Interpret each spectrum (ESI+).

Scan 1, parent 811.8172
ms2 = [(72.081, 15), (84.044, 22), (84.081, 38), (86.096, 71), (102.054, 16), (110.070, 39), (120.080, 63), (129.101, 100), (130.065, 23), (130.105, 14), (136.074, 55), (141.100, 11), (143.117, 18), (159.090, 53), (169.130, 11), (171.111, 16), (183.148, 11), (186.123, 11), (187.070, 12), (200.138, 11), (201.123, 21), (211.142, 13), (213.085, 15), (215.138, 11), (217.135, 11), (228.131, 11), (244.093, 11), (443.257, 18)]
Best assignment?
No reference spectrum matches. Formula: undetermined. By mass alone: 159.090 C10H11N2+, 130.065 C9H8N+, 102.054 C4H8NO2+, 86.096 C5H12N+, 84.044 C4H6NO+. Possible markers: 159.090 (tryptophan immonium), 130.065 (indole methylene), 86.096 (leucine or isoleucine immonium). Retention 5.2 min.

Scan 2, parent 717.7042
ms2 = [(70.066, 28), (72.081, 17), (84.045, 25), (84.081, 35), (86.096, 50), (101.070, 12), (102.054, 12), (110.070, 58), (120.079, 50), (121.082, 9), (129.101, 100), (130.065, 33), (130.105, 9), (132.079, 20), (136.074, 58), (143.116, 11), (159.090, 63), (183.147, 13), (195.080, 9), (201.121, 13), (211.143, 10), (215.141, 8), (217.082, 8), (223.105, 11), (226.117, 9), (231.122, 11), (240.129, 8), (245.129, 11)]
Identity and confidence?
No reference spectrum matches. Formula: undetermined. By mass alone: 159.090 C10H11N2+, 132.079 C9H10N+, 130.065 C9H8N+, 110.070 C5H8N3+, 102.054 C4H8NO2+, 101.070 C4H9N2O+, 86.096 C5H12N+, 84.081 C5H10N+, 72.081 C4H10N+. Possible markers: 159.090 (tryptophan immonium), 130.065 (indole methylene), 110.070 (histidine immonium). Retention 5.2 min.

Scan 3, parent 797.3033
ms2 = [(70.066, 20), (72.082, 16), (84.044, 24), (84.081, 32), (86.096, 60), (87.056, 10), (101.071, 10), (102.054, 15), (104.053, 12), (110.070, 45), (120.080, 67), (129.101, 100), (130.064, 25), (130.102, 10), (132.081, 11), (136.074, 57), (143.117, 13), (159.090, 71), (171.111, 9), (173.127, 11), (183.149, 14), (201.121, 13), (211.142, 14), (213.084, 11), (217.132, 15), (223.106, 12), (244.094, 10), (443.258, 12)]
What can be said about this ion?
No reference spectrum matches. Formula: undetermined. By mass alone: 159.090 C10H11N2+, 143.117 C7H15N2O+, 132.081 C9H10N+, 130.064 C9H8N+, 110.070 C5H8N3+, 102.054 C4H8NO2+, 101.071 C4H9N2O+, 87.056 C3H7N2O+, 86.096 C5H12N+, 84.044 C4H6NO+. Possible markers: 159.090 (tryptophan immonium), 130.064 (indole methylene), 110.070 (histidine immonium). Retention 5.2 min.

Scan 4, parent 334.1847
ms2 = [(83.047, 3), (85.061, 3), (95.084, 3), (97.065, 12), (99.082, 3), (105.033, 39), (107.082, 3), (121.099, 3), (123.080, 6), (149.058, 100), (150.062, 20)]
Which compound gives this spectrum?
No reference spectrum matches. Formula: undetermined. By mass alone: 123.080 C8H11O+, 97.065 C6H9O+. Retention 5.2 min.

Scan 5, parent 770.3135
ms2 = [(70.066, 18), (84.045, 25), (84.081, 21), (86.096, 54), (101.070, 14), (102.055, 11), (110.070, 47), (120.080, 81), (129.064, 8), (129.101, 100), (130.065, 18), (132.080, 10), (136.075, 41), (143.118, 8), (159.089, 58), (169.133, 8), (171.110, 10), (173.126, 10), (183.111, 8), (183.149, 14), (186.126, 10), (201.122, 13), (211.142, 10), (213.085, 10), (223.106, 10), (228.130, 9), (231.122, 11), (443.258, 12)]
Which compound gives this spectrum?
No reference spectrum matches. Formula: undetermined. By mass alone: 169.133 C9H17N2O+, 143.118 C7H15N2O+, 132.080 C9H10N+, 130.065 C9H8N+, 110.070 C5H8N3+, 102.055 C4H8NO2+, 101.070 C4H9N2O+, 86.096 C5H12N+, 84.081 C5H10N+, 84.045 C4H6NO+. Possible markers: 130.065 (indole methylene), 110.070 (histidine immonium), 86.096 (leucine or isoleucine immonium). Retention 5.2 min.

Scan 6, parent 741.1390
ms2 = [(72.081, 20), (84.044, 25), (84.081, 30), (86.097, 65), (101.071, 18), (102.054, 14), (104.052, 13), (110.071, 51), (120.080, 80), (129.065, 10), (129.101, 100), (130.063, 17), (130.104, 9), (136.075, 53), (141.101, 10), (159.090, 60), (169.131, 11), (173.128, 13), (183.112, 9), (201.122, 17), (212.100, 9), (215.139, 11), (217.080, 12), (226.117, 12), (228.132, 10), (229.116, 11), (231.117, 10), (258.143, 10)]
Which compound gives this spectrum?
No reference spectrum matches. Formula candidates: C21H33N4O25+ (93% of fragment height). By mass alone: 159.090 C10H11N2+, 136.075 C8H10NO+, 130.063 C9H8N+, 129.065 C5H9N2O2+, 102.054 C4H8NO2+, 86.097 C5H12N+, 84.081 C5H10N+, 84.044 C4H6NO+, 72.081 C4H10N+. Possible markers: 159.090 (tryptophan immonium), 136.075 (tyrosine immonium), 130.063 (indole methylene). Retention 5.2 min.

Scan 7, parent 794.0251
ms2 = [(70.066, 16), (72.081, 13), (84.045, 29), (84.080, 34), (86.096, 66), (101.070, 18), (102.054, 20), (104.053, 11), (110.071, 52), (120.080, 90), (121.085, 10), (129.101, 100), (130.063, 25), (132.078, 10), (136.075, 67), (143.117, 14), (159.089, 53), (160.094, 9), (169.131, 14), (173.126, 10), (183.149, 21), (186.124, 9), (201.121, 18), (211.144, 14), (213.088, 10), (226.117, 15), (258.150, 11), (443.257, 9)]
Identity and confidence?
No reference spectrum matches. Formula: undetermined. By mass alone: 143.117 C7H15N2O+, 136.075 C8H10NO+, 130.063 C9H8N+, 102.054 C4H8NO2+, 101.070 C4H9N2O+, 86.096 C5H12N+, 84.080 C5H10N+, 84.045 C4H6NO+, 72.081 C4H10N+. Possible markers: 136.075 (tyrosine immonium), 130.063 (indole methylene), 86.096 (leucine or isoleucine immonium). Retention 5.2 min.

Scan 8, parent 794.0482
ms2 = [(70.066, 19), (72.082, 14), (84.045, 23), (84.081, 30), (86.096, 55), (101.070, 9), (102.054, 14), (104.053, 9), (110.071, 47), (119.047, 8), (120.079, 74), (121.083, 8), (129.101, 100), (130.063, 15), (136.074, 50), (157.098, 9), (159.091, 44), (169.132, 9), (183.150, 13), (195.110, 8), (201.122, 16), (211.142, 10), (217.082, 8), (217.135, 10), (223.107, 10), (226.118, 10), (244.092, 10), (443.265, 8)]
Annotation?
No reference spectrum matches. Formula: undetermined. By mass alone: 159.091 C10H11N2+, 102.054 C4H8NO2+, 101.070 C4H9N2O+, 86.096 C5H12N+, 84.081 C5H10N+, 84.045 C4H6NO+, 70.066 C4H8N+. Possible markers: 159.091 (tryptophan immonium), 86.096 (leucine or isoleucine immonium), 84.081 (lysine or pipecolate immonium). Retention 5.2 min.

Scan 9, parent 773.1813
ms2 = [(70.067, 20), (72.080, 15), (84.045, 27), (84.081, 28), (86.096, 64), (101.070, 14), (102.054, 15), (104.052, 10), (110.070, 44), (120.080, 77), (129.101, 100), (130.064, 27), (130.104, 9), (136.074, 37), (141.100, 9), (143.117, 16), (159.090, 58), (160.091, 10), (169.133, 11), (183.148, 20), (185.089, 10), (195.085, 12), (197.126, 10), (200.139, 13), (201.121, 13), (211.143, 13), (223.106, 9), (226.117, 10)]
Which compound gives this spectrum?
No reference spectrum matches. Formula: undetermined. By mass alone: 169.133 C9H17N2O+, 159.090 C10H11N2+, 143.117 C7H15N2O+, 130.064 C9H8N+, 110.070 C5H8N3+, 102.054 C4H8NO2+, 101.070 C4H9N2O+, 86.096 C5H12N+, 84.081 C5H10N+, 84.045 C4H6NO+, 72.080 C4H10N+. Possible markers: 159.090 (tryptophan immonium), 130.064 (indole methylene), 110.070 (histidine immonium). Retention 5.2 min.

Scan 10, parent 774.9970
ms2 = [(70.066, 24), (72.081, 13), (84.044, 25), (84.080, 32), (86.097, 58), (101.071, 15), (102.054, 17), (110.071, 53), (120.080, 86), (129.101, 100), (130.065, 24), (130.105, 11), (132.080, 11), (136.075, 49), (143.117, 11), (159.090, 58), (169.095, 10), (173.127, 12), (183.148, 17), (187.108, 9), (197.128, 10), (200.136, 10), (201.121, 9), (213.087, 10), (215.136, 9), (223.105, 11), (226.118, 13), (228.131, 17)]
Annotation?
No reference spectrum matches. Formula: undetermined. By mass alone: 159.090 C10H11N2+, 143.117 C7H15N2O+, 132.080 C9H10N+, 130.065 C9H8N+, 102.054 C4H8NO2+, 101.071 C4H9N2O+, 86.097 C5H12N+, 84.080 C5H10N+, 84.044 C4H6NO+. Possible markers: 159.090 (tryptophan immonium), 130.065 (indole methylene), 86.097 (leucine or isoleucine immonium). Retention 5.3 min.

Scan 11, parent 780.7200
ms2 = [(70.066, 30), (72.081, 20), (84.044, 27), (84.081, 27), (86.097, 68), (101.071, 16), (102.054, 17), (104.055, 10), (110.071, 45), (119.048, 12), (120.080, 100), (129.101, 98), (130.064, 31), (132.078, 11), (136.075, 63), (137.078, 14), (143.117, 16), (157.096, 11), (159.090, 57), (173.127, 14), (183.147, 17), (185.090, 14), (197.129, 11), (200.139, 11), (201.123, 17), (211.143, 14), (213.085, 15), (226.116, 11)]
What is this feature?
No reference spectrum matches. Formula: undetermined. By mass alone: 159.090 C10H11N2+, 143.117 C7H15N2O+, 130.064 C9H8N+, 102.054 C4H8NO2+, 84.081 C5H10N+, 84.044 C4H6NO+. Possible markers: 159.090 (tryptophan immonium), 130.064 (indole methylene), 84.081 (lysine or pipecolate immonium). Retention 5.3 min.

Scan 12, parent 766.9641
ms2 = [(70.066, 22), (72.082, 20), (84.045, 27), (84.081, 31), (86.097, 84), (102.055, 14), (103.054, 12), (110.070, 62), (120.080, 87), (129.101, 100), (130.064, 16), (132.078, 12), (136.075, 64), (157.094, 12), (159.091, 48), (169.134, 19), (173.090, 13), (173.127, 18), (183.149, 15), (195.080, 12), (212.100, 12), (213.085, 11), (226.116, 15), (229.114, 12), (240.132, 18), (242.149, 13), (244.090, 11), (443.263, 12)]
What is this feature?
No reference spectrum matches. Formula: undetermined. By mass alone: 136.075 C8H10NO+, 130.064 C9H8N+, 110.070 C5H8N3+, 103.054 C8H7+, 102.055 C4H8NO2+, 86.097 C5H12N+, 84.081 C5H10N+. Possible markers: 136.075 (tyrosine immonium), 130.064 (indole methylene), 110.070 (histidine immonium). Retention 5.3 min.

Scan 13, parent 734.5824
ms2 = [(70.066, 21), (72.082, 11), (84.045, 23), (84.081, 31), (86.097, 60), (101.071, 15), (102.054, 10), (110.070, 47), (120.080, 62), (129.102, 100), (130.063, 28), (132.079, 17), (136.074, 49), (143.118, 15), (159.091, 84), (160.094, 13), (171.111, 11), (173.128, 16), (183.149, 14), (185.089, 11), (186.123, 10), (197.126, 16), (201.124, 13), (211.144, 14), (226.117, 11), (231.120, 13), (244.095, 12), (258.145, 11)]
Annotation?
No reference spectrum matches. Formula: undetermined. By mass alone: 159.091 C10H11N2+, 132.079 C9H10N+, 110.070 C5H8N3+, 102.054 C4H8NO2+, 101.071 C4H9N2O+, 86.097 C5H12N+, 84.045 C4H6NO+. Possible markers: 159.091 (tryptophan immonium), 110.070 (histidine immonium), 86.097 (leucine or isoleucine immonium). Retention 5.3 min.

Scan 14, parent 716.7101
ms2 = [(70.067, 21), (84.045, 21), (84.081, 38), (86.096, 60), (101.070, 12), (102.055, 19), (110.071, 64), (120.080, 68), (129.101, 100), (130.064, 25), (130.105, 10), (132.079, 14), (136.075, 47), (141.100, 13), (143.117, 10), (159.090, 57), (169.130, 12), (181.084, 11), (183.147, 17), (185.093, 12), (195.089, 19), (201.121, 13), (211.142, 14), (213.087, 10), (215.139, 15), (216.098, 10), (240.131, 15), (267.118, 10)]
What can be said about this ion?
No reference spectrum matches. Formula: undetermined. By mass alone: 159.090 C10H11N2+, 136.075 C8H10NO+, 130.064 C9H8N+, 102.055 C4H8NO2+, 101.070 C4H9N2O+, 86.096 C5H12N+, 84.081 C5H10N+. Possible markers: 159.090 (tryptophan immonium), 136.075 (tyrosine immonium), 130.064 (indole methylene). Retention 5.3 min.

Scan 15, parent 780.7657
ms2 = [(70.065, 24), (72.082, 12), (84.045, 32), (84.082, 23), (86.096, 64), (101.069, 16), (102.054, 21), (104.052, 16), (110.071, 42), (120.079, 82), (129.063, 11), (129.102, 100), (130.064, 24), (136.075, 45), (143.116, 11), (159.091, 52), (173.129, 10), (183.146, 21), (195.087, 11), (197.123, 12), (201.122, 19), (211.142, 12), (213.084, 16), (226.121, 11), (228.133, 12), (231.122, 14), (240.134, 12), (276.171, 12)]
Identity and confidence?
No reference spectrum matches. Formula: undetermined. By mass alone: 159.091 C10H11N2+, 130.064 C9H8N+, 102.054 C4H8NO2+, 86.096 C5H12N+, 84.045 C4H6NO+, 70.065 C4H8N+. Possible markers: 159.091 (tryptophan immonium), 130.064 (indole methylene), 86.096 (leucine or isoleucine immonium). Retention 5.3 min.

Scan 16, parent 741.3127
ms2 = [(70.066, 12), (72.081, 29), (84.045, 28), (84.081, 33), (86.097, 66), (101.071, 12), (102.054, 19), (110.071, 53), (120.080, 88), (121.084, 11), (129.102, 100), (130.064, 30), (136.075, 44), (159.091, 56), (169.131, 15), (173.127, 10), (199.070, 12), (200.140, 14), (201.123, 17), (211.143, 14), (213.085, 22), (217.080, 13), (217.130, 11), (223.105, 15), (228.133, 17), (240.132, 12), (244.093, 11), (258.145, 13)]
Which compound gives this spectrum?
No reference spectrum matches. Formula: undetermined. By mass alone: 159.091 C10H11N2+, 136.075 C8H10NO+, 130.064 C9H8N+, 102.054 C4H8NO2+, 84.045 C4H6NO+, 72.081 C4H10N+. Possible markers: 159.091 (tryptophan immonium), 136.075 (tyrosine immonium), 130.064 (indole methylene). Retention 5.3 min.

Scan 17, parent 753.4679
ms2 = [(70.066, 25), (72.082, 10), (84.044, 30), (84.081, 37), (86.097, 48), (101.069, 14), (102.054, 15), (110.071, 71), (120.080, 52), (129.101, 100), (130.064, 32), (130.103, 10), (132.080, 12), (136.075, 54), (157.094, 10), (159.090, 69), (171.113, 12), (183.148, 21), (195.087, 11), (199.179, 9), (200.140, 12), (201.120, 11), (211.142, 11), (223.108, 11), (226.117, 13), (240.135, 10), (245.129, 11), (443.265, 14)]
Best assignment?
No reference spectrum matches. Formula: undetermined. By mass alone: 159.090 C10H11N2+, 132.080 C9H10N+, 130.064 C9H8N+, 102.054 C4H8NO2+, 84.044 C4H6NO+. Possible markers: 159.090 (tryptophan immonium), 130.064 (indole methylene), 84.044 (glutamate or glutamine fragment). Retention 5.4 min.

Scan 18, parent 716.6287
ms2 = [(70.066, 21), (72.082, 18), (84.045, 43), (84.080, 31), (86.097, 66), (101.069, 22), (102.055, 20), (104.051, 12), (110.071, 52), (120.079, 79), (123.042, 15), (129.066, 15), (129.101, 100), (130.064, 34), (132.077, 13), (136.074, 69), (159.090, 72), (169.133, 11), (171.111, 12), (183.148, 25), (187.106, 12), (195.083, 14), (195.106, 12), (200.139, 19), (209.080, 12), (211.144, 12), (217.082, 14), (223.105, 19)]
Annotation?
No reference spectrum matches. Formula: undetermined. By mass alone: 169.133 C9H17N2O+, 159.090 C10H11N2+, 130.064 C9H8N+, 102.055 C4H8NO2+, 101.069 C4H9N2O+, 86.097 C5H12N+, 84.080 C5H10N+. Possible markers: 159.090 (tryptophan immonium), 130.064 (indole methylene), 86.097 (leucine or isoleucine immonium). Retention 5.5 min.

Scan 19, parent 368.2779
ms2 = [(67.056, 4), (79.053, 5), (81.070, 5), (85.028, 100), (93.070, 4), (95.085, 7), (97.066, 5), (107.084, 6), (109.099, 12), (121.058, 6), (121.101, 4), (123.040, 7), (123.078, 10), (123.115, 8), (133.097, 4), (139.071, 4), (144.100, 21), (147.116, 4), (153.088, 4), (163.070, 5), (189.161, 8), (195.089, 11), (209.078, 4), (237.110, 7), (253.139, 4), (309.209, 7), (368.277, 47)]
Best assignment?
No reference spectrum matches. Formula candidates: C21H38NO4+ (43% of fragment height). If C21H38NO4+: peaks explained: 144.100 C7H14NO2+, 121.101 C9H13+, 107.084 C8H11+, 95.085 C7H11+, 85.028 C4H5O2+, 81.070 C6H9+, 79.053 C6H7+. Retention 5.5 min.

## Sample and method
Source: Rattus sp.
Acquired on: maXis
Preparation in this study: C18 reversed-phase UHPLC with Bruker maXis Impact, positive polarity LC-MS/MS.
Material: pelvic floor muscle
Extract: dilution 1X
Project: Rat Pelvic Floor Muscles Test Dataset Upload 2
